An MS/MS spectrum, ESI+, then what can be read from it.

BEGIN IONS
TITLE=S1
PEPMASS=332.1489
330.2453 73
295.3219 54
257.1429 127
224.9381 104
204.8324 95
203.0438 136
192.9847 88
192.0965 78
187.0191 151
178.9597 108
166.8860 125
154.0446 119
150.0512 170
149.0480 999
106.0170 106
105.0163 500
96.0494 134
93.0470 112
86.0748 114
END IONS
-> Best ion formula, uncertain: C18H22NO5+. Some main peaks are unassigned, so the spectrum may be mixed. tR 314 s.

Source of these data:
MS platform: maXis
Method: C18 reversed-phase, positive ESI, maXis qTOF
Run type: blank
Title: Cross Sectional CF Sputum Samples
Keywords: cystic fibrosis, sputum
